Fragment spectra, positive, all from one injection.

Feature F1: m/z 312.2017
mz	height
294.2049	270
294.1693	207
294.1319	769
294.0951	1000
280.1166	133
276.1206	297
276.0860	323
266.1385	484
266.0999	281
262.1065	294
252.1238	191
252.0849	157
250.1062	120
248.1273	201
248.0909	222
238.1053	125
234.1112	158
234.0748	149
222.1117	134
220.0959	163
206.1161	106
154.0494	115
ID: Composition C13H30NO7+; not identified further. A better scan would help confirm this. Retention time: 183 s.

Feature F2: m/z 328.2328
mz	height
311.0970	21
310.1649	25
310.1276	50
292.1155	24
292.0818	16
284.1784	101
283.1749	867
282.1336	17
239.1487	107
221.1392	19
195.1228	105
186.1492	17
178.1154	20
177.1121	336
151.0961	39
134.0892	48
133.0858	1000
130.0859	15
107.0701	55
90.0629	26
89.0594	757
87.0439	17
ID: [M+NH4]+ of C14H30O7; best candidate, uncertain: CCOCCOCCOCCOCCOCCOCCO. Likely class: Organooxygen compounds. Retention time: 157 s.
Peak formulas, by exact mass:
  283.1749 C12H27O7+
  239.1487 C10H23O6+
  195.1228 C8H19O5+
  177.1121 C8H17O4+
  133.0858 C6H13O3+
  107.0701 C4H11O3+
  89.0594 C4H9O2+
Ranked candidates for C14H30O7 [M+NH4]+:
  CCOCCOCCOCCOCCOCCOCCO (0.61)
  something else (0.39)

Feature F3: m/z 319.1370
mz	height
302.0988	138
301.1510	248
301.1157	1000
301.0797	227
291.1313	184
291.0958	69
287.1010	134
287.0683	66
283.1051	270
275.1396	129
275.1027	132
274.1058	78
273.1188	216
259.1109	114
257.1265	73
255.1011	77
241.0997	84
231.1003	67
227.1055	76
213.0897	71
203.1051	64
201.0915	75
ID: Reads as calcium adduct ion (CaC12H27N2O3S+). Retention time: 162 s.

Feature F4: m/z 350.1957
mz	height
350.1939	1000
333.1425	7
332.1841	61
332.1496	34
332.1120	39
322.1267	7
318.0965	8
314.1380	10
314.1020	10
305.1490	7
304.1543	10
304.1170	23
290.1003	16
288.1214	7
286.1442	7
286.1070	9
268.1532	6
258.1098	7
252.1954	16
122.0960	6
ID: Mass differences fit H2O to 332.1841. Small ions: 122.0960 C8H12N+. No confident formula. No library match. Retention time: 188 s.

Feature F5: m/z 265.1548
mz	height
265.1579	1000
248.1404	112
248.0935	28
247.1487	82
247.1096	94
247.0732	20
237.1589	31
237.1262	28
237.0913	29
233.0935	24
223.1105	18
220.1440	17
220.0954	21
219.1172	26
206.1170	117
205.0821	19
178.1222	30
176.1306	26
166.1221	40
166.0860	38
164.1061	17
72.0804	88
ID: Mass differences fit CO to 237.1589, C2H7N to 220.0954. Small ions: 166.1221 C10H16NO+, 166.0860 C9H12NO2+, 164.1061 C10H14NO+, 72.0804 C4H10N+. No confident formula. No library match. Retention time: 172 s.

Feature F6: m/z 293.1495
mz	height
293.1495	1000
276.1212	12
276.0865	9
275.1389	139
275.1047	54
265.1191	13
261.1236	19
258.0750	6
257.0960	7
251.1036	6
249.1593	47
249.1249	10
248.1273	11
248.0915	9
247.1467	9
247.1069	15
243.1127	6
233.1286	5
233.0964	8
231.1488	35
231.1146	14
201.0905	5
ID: [M+H]+ of C15H20N2O4; best candidate, uncertain: Epiderstatin, CC1CC(C)C(O)=NC1=CC(=O)CC1CC(=O)N=C(O)C1. Retention time: 153 s.
Peak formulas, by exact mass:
  293.1495 C15H21N2O4+ precursor
  276.1212 C15H18NO4+
  275.1389 C15H19N2O3+
  249.1593 C14H21N2O2+
  248.1273 C14H18NO3+
  248.0915 C13H14NO4+
  247.1069 C13H15N2O3+
  243.1127 C14H15N2O2+
  231.1488 C14H19N2O+
Ranked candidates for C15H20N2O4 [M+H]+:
  Epiderstatin, CC1CC(C)C(O)=NC1=CC(=O)CC1CC(=O)N=C(O)C1 (0.55)
  CC1(C)CC(=N)C(=C(O)CC2CC(=O)NC(=O)C2)C(=O)C1 (0.03)
  something else (0.42)

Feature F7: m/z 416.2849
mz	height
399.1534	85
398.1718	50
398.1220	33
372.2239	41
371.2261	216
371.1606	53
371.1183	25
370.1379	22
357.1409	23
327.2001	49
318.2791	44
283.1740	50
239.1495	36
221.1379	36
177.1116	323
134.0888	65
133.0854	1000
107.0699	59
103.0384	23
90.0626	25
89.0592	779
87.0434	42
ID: Likely formula C18H38O9 ([M+NH4]+, ion C18H42NO9+). Likely class: Organooxygen compounds. Retention time: 195 s.
Peak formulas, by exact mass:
  371.2261 C16H35O9+
  327.2001 C14H31O8+
  283.1740 C12H27O7+
  177.1116 C8H17O4+
  133.0854 C6H13O3+
  107.0699 C4H11O3+
  89.0592 C4H9O2+
  87.0434 C4H7O2+
Ranked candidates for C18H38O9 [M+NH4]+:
  3,6,9,12,15,18,21,24-octaoxahexacosan-1-ol, CCOCCOCCOCCOCCOCCOCCOCCOCCO (0.41)
  something else (0.59)

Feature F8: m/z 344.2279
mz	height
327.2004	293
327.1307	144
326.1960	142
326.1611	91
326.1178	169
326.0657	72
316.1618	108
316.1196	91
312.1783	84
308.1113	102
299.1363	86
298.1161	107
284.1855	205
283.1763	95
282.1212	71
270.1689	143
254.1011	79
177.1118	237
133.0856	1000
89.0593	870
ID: Likely heptaethylene glycol, OCCOCCOCCOCCOCCOCCOCCO (C14H30O8, [M+NH4]+). Retention time: 178 s.
Peak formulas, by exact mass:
  327.2004 C14H31O8+
  177.1118 C8H17O4+
  133.0856 C6H13O3+
  89.0593 C4H9O2+
Ranked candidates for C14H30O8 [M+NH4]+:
  heptaethylene glycol, OCCOCCOCCOCCOCCOCCOCCO (0.78)
  something else (0.22)

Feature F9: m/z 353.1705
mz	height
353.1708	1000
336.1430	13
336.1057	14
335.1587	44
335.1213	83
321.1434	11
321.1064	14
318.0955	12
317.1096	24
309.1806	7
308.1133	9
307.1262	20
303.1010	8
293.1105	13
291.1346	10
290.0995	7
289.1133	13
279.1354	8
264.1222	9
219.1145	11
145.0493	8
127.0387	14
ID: Ion formula probably C17H25N2O6+. Another ion of the same compound would help confirm this. Retention time: 154 s.

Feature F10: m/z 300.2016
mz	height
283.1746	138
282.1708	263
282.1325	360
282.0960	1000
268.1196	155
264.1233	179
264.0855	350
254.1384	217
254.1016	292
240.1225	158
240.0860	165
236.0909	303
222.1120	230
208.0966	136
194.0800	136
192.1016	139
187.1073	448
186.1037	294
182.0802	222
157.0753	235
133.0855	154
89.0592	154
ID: Ion formula probably C12H30NO7+. Retention time: 159 s.

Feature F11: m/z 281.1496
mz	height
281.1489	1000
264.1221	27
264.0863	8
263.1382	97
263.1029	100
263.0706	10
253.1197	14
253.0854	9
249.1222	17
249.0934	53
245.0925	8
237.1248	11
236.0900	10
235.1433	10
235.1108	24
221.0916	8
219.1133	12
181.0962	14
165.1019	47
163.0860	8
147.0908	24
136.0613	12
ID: Ion formula probably C14H21N2O4+. Retention time: 150 s.
Peak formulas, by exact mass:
  281.1489 C14H21N2O4+ precursor
  264.1221 C14H18NO4+
  263.1382 C14H19N2O3+
  249.1222 C13H17N2O3+
  236.0900 C12H14NO4+
  235.1433 C13H19N2O2+
  221.0916 C11H13N2O3+
  181.0962 C9H13N2O2+
  165.1019 C9H13N2O+
  163.0860 C9H11N2O+
  147.0908 C9H11N2+

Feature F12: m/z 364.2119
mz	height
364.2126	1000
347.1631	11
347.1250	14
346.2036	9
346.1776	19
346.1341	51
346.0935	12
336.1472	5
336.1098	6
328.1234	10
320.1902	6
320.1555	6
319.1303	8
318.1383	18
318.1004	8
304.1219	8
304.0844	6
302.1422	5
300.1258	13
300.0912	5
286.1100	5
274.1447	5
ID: Composition C20H30NO5+; not identified further. A better scan would help confirm this. Retention time: 167 s.

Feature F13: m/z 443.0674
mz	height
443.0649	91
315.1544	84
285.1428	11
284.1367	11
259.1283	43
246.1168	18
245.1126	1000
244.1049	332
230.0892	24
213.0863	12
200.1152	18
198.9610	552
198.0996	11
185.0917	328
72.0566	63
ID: Formula candidates: C18H20ClN2O7S+ 0.17. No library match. Retention time: 163 s.

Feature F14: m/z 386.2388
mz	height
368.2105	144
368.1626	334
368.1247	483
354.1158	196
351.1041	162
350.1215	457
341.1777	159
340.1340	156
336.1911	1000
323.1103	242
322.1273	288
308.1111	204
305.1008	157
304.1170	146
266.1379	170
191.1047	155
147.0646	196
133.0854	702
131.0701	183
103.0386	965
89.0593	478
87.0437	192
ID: Likely formula C16H32O9 ([M+NH4]+, ion C16H36NO9+). Retention time: 181 s.

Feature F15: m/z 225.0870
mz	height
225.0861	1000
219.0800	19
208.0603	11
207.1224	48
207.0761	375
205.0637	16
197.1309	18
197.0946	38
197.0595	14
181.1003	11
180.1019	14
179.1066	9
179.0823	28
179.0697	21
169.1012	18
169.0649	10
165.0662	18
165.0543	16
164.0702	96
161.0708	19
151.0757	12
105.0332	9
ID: Ion formula probably C10H13N2O4+. Another ion of the same compound would help confirm this. Retention time: 160 s.
Peak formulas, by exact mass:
  225.0861 C10H13N2O4+ precursor
  207.0761 C10H11N2O3+
  165.0662 C8H9N2O2+
  165.0543 C9H9O3+
  164.0702 C9H10NO2+
  161.0708 C9H9N2O+

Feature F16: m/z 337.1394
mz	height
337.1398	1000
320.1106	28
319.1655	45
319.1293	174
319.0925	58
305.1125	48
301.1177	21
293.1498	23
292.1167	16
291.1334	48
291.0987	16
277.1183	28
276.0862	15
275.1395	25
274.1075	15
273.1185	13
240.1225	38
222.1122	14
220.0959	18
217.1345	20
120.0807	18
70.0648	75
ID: Ion formula probably C16H21N2O6+. Retention time: 154 s.

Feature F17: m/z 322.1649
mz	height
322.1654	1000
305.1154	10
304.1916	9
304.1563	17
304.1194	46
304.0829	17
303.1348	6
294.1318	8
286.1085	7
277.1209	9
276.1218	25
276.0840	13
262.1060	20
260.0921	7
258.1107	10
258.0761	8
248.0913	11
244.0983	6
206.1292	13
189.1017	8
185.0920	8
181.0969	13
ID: Ion formula probably C17H24NO5+. Another ion of the same compound would help confirm this. Retention time: 169 s.

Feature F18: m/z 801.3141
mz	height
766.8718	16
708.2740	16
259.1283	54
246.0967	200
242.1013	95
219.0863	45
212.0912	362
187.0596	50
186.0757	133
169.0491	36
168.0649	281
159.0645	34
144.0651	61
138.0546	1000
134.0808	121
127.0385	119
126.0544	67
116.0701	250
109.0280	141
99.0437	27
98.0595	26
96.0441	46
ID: Ion formula probably C32H53N2O21+. Retention time: 176 s.
Peak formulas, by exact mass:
  259.1283 C11H19N2O5+
  246.0967 C10H16NO6+
  242.1013 C11H16NO5+
  219.0863 C9H15O6+
  212.0912 C10H14NO4+
  187.0596 C8H11O5+
  186.0757 C8H12NO4+
  168.0649 C8H10NO3+
  144.0651 C6H10NO3+
  138.0546 C7H8NO2+
  134.0808 C5H12NO3+
  127.0385 C6H7O3+
  126.0544 C6H8NO2+
  116.0701 C5H10NO2+
  109.0280 C6H5O2+
  96.0441 C5H6NO+

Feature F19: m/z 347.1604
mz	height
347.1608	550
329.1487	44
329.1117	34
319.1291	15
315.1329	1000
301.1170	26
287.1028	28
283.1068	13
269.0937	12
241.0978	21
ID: [M+H]+ of C18H22N2O5; a weak lead is COc1cc(-c2nc3c(n2O)C(=O)CC(C)(C)C3)cc(OC)c1OC or something close to it. Retention time: 192 s.
Peak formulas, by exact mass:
  347.1608 C18H23N2O5+ precursor
  329.1487 C18H21N2O4+
  315.1329 C17H19N2O4+

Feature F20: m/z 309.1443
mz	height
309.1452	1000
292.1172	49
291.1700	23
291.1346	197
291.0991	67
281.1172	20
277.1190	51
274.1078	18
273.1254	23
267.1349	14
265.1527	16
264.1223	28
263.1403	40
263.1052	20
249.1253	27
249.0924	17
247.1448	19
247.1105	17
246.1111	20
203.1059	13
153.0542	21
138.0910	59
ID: Composition C15H21N2O5+; not identified further. A better scan would help confirm this. Retention time: 174 s.

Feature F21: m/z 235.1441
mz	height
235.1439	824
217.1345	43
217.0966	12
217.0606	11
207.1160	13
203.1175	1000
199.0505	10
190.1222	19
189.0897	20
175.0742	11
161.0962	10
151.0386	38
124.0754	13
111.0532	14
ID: Likely formula C13H18N2O2 ([M+H]+, ion C13H19N2O2+). Retention time: 184 s.
Peak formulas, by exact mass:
  235.1439 C13H19N2O2+ precursor
  203.1175 C12H15N2O+

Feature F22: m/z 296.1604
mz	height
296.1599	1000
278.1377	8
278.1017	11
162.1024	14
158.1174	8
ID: Ion formula probably C14H22N3O4+. Retention time: 179 s.
Peak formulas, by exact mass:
  296.1599 C14H22N3O4+ precursor
  162.1024 C9H12N3+
  158.1174 C8H16NO2+

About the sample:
Source given for the study: environmental samples
Instrument: LTQ Orbitrap Elite
Material: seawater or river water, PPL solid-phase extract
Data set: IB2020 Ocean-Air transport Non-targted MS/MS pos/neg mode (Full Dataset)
